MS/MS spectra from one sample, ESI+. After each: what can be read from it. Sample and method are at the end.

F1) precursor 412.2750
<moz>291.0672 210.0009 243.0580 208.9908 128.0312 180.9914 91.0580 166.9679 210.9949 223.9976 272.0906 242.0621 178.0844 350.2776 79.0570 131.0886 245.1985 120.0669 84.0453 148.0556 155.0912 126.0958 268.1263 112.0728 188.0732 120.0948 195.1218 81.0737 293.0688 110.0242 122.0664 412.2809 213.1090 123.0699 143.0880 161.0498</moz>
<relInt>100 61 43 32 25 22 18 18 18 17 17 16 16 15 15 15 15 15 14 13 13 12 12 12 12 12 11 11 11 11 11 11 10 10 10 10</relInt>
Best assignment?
Fragments with one fitting formula: 120.0669 C4H10NO3+, 110.0242 C5H4NO2+, 84.0453 C4H6NO+. RT = 1.5 min

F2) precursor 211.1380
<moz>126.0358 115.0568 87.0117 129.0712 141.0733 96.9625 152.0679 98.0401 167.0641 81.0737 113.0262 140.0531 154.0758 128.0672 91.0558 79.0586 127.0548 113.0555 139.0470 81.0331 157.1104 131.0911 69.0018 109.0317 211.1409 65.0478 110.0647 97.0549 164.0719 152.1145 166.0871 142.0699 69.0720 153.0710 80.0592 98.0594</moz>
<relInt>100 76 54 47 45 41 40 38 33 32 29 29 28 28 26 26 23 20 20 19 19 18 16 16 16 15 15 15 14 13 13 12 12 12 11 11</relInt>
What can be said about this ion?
No annotation. RT = 1.3 min

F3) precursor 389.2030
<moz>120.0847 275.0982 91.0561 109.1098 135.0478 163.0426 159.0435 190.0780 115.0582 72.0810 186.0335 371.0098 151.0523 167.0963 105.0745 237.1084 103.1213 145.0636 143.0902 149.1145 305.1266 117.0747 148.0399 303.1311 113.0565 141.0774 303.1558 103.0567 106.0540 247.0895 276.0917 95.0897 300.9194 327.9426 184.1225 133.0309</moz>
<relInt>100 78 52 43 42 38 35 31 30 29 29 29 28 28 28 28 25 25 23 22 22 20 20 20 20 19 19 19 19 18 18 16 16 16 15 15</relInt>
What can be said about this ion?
Fragments with one fitting formula: 141.0774 C5H9N4O+, 72.0810 C4H10N+. RT = 2.1 min

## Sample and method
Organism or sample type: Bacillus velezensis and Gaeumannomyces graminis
Mass spectrometer: Xevo G2 Q-Tof
Preparation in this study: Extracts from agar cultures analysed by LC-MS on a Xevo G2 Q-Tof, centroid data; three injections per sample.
This injection: treatment: co-culture with G. graminis; setting: interaction zone
Project: Cocultivos B. velezensis contra patogenos B. glumae, G. graminis y R. solani
Keywords: coculture
